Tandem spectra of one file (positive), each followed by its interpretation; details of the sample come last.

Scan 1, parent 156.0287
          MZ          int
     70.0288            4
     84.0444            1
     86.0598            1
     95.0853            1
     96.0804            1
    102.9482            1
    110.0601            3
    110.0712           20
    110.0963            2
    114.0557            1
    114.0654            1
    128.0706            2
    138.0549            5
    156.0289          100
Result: Losses from the precursor: C3H2O3 to 70.0288. By mass alone: 84.0444 C4H6NO+, 70.0288 C3H4NO+. No formula scored well. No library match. RT 273 s.

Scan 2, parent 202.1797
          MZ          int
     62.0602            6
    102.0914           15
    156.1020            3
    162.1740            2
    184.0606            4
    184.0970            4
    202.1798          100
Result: [M+H]+ of C11H23NO2, probably 4-Hydroxy-1-(2-hydroxyethyl)-2,2,6,6-tetramethylpiperidine, CC1(C)CC(O)CC(C)(C)N1CCO. This scan alone may not settle the call. Confidence 0.73. RT 275 s.
Peak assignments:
- 62.0602: C2H8NO+ loss of C9H16O
- 102.0914: C5H12NO+ loss of C6H12O
- 202.1798: C11H24NO2+ precursor
Chance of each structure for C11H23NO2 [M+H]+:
- 73% 4-Hydroxy-1-(2-hydroxyethyl)-2,2,6,6-tetramethylpiperidine, CC1(C)CC(O)CC(C)(C)N1CCO
- 3% 1-(methoxymethyl)-2,2,6,6-tetramethylpiperidin-4-ol, COCN1C(C)(C)CC(O)CC1(C)C
- 24% something else

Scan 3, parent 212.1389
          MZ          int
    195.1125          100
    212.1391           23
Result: Likely formula C10H17N3O2 ([M+H]+, ion C10H18N3O2+). Confidence 0.89. RT 275 s.
Peak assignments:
- 195.1125: C10H15N2O2+ loss of NH3
- 212.1391: C10H18N3O2+ precursor

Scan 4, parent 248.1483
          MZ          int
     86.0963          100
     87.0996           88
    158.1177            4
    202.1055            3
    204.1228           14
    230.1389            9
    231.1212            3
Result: Tentative composition C11H22NO5+. Confidence 0.51. RT 277 s.
Peak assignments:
- 86.0963: C5H12N+ loss of C6H10O5
- 158.1177: C8H16NO2+ loss of C3H6O3
- 204.1228: C9H18NO4+ loss of C2H4O
- 230.1389: C11H20NO4+ loss of H2O

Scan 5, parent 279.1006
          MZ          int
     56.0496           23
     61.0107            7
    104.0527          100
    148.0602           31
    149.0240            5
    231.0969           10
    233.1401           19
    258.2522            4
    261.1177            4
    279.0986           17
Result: Tentatively Met-Glu, CSCCC(N)C(=O)NC(CCC(=O)O)C(=O)O or a related isomer (C10H18N2O5S, [M+H]+). Likely class: Carboxylic acids and derivatives. Confidence 0.55. RT 279 s.
Peak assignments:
- 56.0496: C3H6N+
- 61.0107: C2H5S+
- 104.0527: C4H10NS+ loss of C6H9NO5
- 148.0602: C5H10NO4+ loss of C5H9NOS
- 149.0240: C8H5O3+ loss of C2H14N2O2S
- 231.0969: C9H15N2O5+ loss of CH4S
- 279.0986: C10H19N2O5S+ precursor
Chance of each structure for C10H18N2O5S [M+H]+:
- 55% Met-Glu, CSCCC(N)C(=O)NC(CCC(=O)O)C(=O)O
- 45% something else

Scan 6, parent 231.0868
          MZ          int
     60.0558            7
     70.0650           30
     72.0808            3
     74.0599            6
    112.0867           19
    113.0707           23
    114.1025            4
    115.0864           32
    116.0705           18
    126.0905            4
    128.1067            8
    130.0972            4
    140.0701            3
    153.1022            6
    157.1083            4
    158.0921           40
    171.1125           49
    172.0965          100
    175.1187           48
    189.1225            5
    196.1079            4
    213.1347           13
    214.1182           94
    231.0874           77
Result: By mass alone: 153.1022 C8H13N2O+, 115.0864 C5H11N2O+, 113.0707 C5H9N2O+, 112.0867 C5H10N3+, 74.0599 C3H8NO+, 70.0650 C4H8N+. Commonly read as 70.0650 (proline immonium), though other structures fit. No formula scored well. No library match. RT 286 s.

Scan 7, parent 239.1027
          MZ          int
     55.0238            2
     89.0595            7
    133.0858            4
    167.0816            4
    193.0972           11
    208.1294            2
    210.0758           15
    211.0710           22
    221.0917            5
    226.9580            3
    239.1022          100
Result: Tentative composition C11H15N2O4+. Confidence 0.52. RT 287 s.
Peak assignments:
- 89.0595: C4H9O2+ loss of C7H6N2O2
- 167.0816: C8H11N2O2+ loss of C3H4O2
- 193.0972: C10H13N2O2+ loss of CH2O2
- 210.0758: C10H12NO4+ loss of CH3N
- 211.0710: C9H11N2O4+ loss of C2H4
- 221.0917: C11H13N2O3+ loss of H2O
- 239.1022: C11H15N2O4+ precursor

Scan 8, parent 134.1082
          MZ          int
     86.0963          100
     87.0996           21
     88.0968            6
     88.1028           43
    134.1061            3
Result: Likely formula C6H13NO2 ([M+H]+, ion C6H14NO2+). Likely class: Carboxylic acids and derivatives. What was isolated is the M+2 isotope of that ion. Confidence 0.81. RT 291 s.

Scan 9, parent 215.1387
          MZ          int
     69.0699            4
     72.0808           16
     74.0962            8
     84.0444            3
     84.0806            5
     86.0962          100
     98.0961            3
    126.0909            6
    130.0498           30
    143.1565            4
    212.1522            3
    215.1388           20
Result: Likely formula C10H18N2O3 ([M+H]+, ion C10H19N2O3+). Likely class: Carboxylic acids and derivatives. Confidence 0.73. RT 292 s.
Peak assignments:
- 72.0808: C4H10N+ loss of C6H9NO3
- 74.0962: C4H12N+ loss of C6H7NO3
- 84.0806: C5H10N+ loss of C5H9NO3
- 86.0962: C5H12N+ loss of C5H7NO3
- 126.0909: C7H12NO+ loss of C3H7NO2
- 130.0498: C5H8NO3+ loss of C5H11N
- 215.1388: C10H19N2O3+ precursor

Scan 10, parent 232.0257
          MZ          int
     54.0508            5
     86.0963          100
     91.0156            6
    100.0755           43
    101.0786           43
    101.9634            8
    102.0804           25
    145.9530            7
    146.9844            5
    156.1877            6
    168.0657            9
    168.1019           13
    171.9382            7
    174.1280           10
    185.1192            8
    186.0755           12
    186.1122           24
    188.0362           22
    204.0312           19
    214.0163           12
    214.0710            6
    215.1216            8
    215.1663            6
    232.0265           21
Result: Losses from the precursor: H2O to 214.0163, CO to 204.0312, CO2 to 188.0362. By mass alone: 168.0657 C8H10NO3+. No formula scored well. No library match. RT 296 s.

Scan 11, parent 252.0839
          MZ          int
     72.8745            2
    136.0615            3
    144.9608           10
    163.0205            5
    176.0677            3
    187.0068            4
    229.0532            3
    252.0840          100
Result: Tentative composition C10H15NNaO5+. Another ion of the same compound would help confirm this. RT 297 s.

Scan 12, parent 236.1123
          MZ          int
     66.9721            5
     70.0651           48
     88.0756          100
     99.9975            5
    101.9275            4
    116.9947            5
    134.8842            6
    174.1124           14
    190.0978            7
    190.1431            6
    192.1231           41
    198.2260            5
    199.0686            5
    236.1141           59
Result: Losses from the precursor: CO2 to 192.1231. Tentative formulas, best first: C9H18NO6+, score 0.80. The first would be C9H17NO6 as [M+H]+. If C9H18NO6+: fragments: 192.1231 C8H18NO4+, 174.1124 C8H16NO3+, 88.0756 C4H10NO+, 70.0651 C4H8N+. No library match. RT 299 s.

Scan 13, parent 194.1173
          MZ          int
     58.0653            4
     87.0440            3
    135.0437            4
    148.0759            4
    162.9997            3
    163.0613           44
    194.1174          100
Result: The ion is C11H16NO2+. RT 307 s.

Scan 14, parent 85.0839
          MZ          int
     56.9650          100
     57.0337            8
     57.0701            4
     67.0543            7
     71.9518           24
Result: Tentative composition C5H10N+. What was isolated is the M+1 isotope of that ion. RT 316 s.

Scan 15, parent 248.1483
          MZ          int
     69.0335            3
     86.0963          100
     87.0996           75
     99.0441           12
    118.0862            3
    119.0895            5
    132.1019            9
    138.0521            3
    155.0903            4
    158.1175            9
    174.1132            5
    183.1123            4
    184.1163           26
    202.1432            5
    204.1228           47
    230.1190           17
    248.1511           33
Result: Likely formula C11H21NO5 ([M+H]+, ion C11H22NO5+). Likely class: Carboxylic acids and derivatives. Confidence 0.89. RT 320 s.
Peak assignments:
- 86.0963: C5H12N+ loss of C6H10O5
- 99.0441: C5H7O2+ loss of C6H15NO3
- 132.1019: C6H14NO2+ loss of C5H8O3
- 158.1175: C8H16NO2+ loss of C3H6O3
- 202.1432: C10H20NO3+ loss of CH2O2
- 204.1228: C9H18NO4+ loss of C2H4O
- 248.1511: C11H22NO5+ precursor

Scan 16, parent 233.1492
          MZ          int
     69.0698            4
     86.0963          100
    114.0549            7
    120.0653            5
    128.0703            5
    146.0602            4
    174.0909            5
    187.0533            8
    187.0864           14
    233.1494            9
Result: Likely formula C10H20N2O4 ([M+H]+, ion C10H21N2O4+). Likely class: Carboxylic acids and derivatives. Confidence 0.72. RT 321 s.
Peak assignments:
- 69.0698: C5H9+ loss of C5H12N2O4
- 86.0963: C5H12N+ loss of C5H9NO4
- 114.0549: C5H8NO2+ loss of C5H13NO2
- 120.0653: C4H10NO3+ loss of C6H11NO
- 128.0703: C6H10NO2+ loss of C4H11NO2
- 233.1494: C10H21N2O4+ precursor
Chance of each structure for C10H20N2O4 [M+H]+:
- 14% Ile-Thr, CCC(C)C(N)C(=O)NC(C(=O)O)C(C)O
- 86% something else

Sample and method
Source: Homo sapiens
Material: stool
Method: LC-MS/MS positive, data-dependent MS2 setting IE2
Extract: wet
Treatment: omnivore diet
Data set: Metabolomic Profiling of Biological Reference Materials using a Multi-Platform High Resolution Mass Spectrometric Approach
Keywords: Metabolomics, Biofluid
Accession: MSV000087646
